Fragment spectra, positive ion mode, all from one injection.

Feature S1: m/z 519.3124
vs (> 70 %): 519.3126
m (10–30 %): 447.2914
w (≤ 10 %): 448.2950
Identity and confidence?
Likely formula C24H48O10 ([M+Na]+, ion C24H48NaO10+). Class: Carboxylic acids and derivatives. Elutes at 7.2 min.
Annotated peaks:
  519.3126 = precursor
  447.2914 = C21H44NaO8+ (loss of C3H4O2)
Possible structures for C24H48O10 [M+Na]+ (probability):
  22% CC(O)COC(C)COC(C)COC(C)COC(C)COC(C)COC(C)COCCC(=O)O
  4% CC(O)COC(C)COC(C)COC(C)COC(C)COC(C)COC(C)COC(C)C(=O)O (in silico)
  3% CCCCCCCOCCOCCOCCOCCOCCOCCOCCOCCC(=O)O
  3% CC(CO)OCC(C)OCC(C)OCC(C)OCC(C)OCC(C)OCC(C)OCCC(=O)O (in silico)
  68% other

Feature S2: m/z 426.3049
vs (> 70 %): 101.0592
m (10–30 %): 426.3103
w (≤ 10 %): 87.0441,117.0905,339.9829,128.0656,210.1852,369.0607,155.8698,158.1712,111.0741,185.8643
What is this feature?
Likely formula C20H40O8 ([M+NH4]+, ion C20H44NO8+). A better scan would help confirm this. Elutes at 7.3 min.
Annotated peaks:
  101.0592 = C5H9O2+
  87.0441 = C4H7O2+
Possible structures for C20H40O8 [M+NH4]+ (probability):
  10% CC(=O)OCC(C)OCC(C)OCC(C)OCC(C)OCC(C)OCC(C)O (in silico)
  3% CC(=O)OC(C)COC(C)COC(C)COC(C)COC(C)COC(C)CO (in silico)
  87% other

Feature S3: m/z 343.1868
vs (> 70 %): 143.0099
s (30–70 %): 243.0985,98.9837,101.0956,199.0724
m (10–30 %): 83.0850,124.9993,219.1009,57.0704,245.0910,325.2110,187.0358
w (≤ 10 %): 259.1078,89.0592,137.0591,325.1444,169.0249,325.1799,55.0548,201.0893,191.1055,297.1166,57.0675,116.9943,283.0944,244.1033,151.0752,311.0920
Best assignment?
Tentatively bis(2-butoxyethyl) 2-hydroxyethyl phosphate, CCCCOCCOP(=O)(OCCO)OCCOCCCC (C14H31O7P, [M+H]+). Class: Organic phosphoric acids and derivatives. Elutes at 7.3 min.
Annotated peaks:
  259.1078 = C12H20O4P+ (loss of C2H12O3)
  243.0985 = C8H20O6P+
  199.0724 = C6H16O5P+
  191.1055 = C12H15O2+
  187.0358 = C4H12O6P+
  169.0249 = C4H10O5P+
  143.0099 = C2H8O5P+
  137.0591 = C8H9O2+
  124.9993 = C2H6O4P+
  101.0956 = C6H13O+
  98.9837 = H4O4P+
  89.0592 = C4H9O2+
  83.0850 = C6H11+
  57.0704 = C4H9+
  55.0548 = C4H7+
Possible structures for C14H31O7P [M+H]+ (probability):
  60% bis(2-butoxyethyl) 2-hydroxyethyl phosphate, CCCCOCCOP(=O)(OCCO)OCCOCCCC
  5% CCCCOCCOCCOP(=O)(O)OCCOCCCC (in silico)
  35% other

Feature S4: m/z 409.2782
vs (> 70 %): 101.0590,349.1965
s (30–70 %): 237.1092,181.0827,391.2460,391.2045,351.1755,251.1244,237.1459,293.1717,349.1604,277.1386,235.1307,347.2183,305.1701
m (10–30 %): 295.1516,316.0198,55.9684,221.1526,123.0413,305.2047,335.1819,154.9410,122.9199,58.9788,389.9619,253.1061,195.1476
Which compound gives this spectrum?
The ion is C20H41O8+. A better scan would help confirm this. Elutes at 7.3 min.

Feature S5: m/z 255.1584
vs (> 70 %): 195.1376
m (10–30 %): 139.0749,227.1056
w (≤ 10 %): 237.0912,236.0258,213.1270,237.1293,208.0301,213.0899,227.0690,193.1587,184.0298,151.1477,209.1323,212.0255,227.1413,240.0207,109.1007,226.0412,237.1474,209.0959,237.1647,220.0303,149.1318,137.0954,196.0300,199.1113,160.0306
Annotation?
Likely formula C14H22O4 ([M+H]+, ion C14H23O4+). Elutes at 7.3 min.
Annotated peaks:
  237.1474 = C14H21O3+ (loss of H2O)
  195.1376 = C12H19O2+ (loss of C2H4O2)
  193.1587 = C13H21O+ (loss of CH2O3)
  151.1477 = C11H19+
  149.1318 = C11H17+
  139.0749 = C8H11O2+
  109.1007 = C8H13+

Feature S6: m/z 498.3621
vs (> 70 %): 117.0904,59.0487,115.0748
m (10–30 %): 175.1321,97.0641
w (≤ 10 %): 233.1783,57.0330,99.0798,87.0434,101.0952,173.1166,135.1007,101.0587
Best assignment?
Likely formula C24H48O9 ([M+NH4]+, ion C24H52NO9+). Class: Organooxygen compounds. Elutes at 7.4 min.
Annotated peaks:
  175.1321 = C9H19O3+
  117.0904 = C6H13O2+
  115.0748 = C6H11O2+
  99.0798 = C6H11O+
  97.0641 = C6H9O+
  59.0487 = C3H7O+
  57.0330 = C3H5O+

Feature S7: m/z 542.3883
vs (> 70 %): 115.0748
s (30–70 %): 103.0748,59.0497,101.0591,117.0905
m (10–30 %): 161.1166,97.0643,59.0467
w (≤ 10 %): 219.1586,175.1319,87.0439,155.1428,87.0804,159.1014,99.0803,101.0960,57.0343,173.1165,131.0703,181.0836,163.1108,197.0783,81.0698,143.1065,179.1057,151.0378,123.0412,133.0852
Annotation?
Best ion formula, uncertain: C26H56NO10+. Elutes at 7.4 min.
Annotated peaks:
  219.1586 = C11H23O4+
  175.1319 = C9H19O3+
  161.1166 = C8H17O3+
  155.1428 = C10H19O+
  117.0905 = C6H13O2+
  115.0748 = C6H11O2+
  103.0748 = C5H11O2+
  101.0591 = C5H9O2+
  97.0643 = C6H9O+
  87.0439 = C4H7O2+
  59.0497 = C3H7O+

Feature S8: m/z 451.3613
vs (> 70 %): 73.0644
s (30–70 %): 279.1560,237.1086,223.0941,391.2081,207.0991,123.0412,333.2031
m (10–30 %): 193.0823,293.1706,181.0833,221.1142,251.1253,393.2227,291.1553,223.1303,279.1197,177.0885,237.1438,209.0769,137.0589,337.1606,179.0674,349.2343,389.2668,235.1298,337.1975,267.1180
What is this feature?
The ion is C24H51O7+. A better scan would help confirm this. Elutes at 7.4 min.

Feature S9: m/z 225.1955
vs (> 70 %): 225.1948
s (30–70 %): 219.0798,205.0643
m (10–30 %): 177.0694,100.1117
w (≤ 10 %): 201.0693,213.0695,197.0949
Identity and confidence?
The ion is C13H25N2O+. A better scan would help confirm this. Elutes at 7.5 min.

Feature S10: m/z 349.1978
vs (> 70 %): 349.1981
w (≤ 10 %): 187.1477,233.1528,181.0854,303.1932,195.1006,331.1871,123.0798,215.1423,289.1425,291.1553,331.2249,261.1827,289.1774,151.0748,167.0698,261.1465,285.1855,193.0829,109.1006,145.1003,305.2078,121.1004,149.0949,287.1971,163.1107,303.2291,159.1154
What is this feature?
Best ion formula, uncertain: C20H29O5+. Elutes at 7.5 min.
Annotated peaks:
  349.1981 = precursor
  289.1425 = C17H21O4+ (loss of C3H8O)
  261.1465 = C16H21O3+ (loss of C4H8O2)
  233.1528 = C15H21O2+
  215.1423 = C15H19O+
  195.1006 = C11H15O3+
  187.1477 = C14H19+
  181.0854 = C10H13O3+
  167.0698 = C9H11O3+
  163.1107 = C11H15O+
  159.1154 = C12H15+
  151.0748 = C9H11O2+
  149.0949 = C10H13O+
  145.1003 = C11H13+
  123.0798 = C8H11O+
  121.1004 = C9H13+
  109.1006 = C8H13+

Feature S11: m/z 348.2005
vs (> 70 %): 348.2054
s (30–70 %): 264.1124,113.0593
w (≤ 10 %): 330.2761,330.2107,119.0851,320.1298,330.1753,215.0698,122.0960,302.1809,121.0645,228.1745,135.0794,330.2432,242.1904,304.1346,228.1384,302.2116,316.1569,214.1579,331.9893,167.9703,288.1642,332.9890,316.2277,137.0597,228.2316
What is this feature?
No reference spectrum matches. No formula scored well. Low-mass fragments fit 122.0960 C8H12N+, 121.0645 C8H9O+, 119.0851 C9H11+, 113.0593 C6H9O2+. Elutes at 7.6 min.

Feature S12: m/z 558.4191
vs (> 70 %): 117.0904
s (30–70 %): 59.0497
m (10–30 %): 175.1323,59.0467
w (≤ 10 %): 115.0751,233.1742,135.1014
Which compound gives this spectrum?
Likely PPG (9), CC(O)COC(C)COC(C)COC(C)COC(C)COC(C)COC(C)COC(C)COC(C)CO (C27H56O10, [M+NH4]+). Elutes at 7.8 min.
Annotated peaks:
  233.1742 = C12H25O4+
  175.1323 = C9H19O3+
  135.1014 = C6H15O3+
  117.0904 = C6H13O2+
  115.0751 = C6H11O2+
  59.0497 = C3H7O+
Possible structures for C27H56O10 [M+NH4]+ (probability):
  70% PPG (9), CC(O)COC(C)COC(C)COC(C)COC(C)COC(C)COC(C)COC(C)COC(C)CO
  30% other

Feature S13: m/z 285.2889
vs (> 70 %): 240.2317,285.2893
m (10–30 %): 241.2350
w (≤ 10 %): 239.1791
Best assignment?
Likely formula C17H36N2O ([M+H]+, ion C17H37N2O+). Elutes at 7.8 min.
Annotated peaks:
  285.2893 = precursor
  240.2317 = C15H30NO+ (loss of C2H7N)
Possible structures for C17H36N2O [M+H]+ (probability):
  30% N-[3-(Dimethylamino)propyl]dodecanamide, CCCCCCCCCCCC(=O)NCCCN(C)C
  6% N-[2-(dimethylamino)ethyl]tridecanamide, CCCCCCCCCCCCC(=O)NCCN(C)C
  5% N-[3-(ethylamino)propyl]dodecanamide, CCCCCCCCCCCC(=O)NCCCNCC
  59% other

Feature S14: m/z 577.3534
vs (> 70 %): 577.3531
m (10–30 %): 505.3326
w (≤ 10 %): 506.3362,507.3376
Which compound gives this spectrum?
Likely formula C27H54O11 ([M+Na]+, ion C27H54NaO11+). Another ion of the same compound would help confirm this. Elutes at 7.8 min.
Annotated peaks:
  577.3531 = precursor
  505.3326 = C24H50NaO9+ (loss of C3H4O2)

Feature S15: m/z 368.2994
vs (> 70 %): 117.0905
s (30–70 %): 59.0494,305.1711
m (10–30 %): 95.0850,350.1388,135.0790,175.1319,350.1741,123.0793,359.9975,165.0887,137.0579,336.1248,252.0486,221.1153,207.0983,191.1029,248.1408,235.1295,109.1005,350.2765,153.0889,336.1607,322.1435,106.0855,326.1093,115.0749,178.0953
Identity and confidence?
Best ion formula, uncertain: C18H42NO6+. Another ion of the same compound would help confirm this. Elutes at 7.9 min.

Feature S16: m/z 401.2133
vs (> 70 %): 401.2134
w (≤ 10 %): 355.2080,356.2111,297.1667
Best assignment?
Best ion formula, uncertain: C18H34NaO8+. A better scan would help confirm this. Elutes at 8.0 min.
Annotated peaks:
  401.2134 = precursor
  355.2080 = C17H32NaO6+ (loss of CH2O2)
  297.1667 = C14H26NaO5+

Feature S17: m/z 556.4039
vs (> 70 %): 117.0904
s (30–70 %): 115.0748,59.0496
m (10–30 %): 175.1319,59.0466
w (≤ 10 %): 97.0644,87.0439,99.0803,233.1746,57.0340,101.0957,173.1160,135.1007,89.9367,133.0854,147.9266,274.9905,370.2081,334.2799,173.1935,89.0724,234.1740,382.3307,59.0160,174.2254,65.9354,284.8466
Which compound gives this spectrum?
Likely formula C27H54O10 ([M+NH4]+, ion C27H58NO10+). Class: Organooxygen compounds. Elutes at 8.0 min.
Annotated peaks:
  233.1746 = C12H25O4+
  175.1319 = C9H19O3+
  173.1160 = C9H17O3+
  135.1007 = C6H15O3+
  117.0904 = C6H13O2+
  115.0748 = C6H11O2+
  101.0957 = C6H13O+
  99.0803 = C6H11O+
  97.0644 = C6H9O+
  87.0439 = C4H7O2+
  59.0496 = C3H7O+
  57.0340 = C3H5O+

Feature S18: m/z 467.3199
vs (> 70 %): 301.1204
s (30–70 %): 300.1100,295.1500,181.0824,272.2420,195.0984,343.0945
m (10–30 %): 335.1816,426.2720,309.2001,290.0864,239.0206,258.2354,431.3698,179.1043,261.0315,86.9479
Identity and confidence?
The ion is C23H47O9+. A better scan would help confirm this. Elutes at 8.0 min.

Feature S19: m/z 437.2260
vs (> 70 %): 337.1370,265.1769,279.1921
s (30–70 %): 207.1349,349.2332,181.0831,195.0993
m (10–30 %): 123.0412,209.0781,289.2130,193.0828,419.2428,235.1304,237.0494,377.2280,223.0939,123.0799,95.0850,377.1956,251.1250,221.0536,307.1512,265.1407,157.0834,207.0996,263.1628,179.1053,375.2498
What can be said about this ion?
Tentatively bis(2-butoxyethyl) 2-(3-hydroxybutoxy)ethyl phosphate, CCCCOCCOP(=O)(OCCOCCCC)OCCOCCC(C)O or a related isomer (C18H39O8P, [M+Na]+). A better scan would help confirm this. Elutes at 8.1 min.
Annotated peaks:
  337.1370 = C12H27NaO7P+
  263.1628 = C16H23O3+
  237.0494 = C6H15NaO6P+
  221.0536 = C6H15NaO5P+
  179.1053 = C11H15O2+
  157.0834 = C6H14NaO3+
  123.0799 = C8H11O+
  95.0850 = C7H11+
Possible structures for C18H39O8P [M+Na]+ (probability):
  22% bis(2-butoxyethyl) 2-(3-hydroxybutoxy)ethyl phosphate, CCCCOCCOP(=O)(OCCOCCCC)OCCOCCC(C)O
  78% other

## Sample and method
Source given for the study: environmental samples
Acquired on: LTQ Orbitrap Elite
Material: sea spray aerosol on filter
Dataset: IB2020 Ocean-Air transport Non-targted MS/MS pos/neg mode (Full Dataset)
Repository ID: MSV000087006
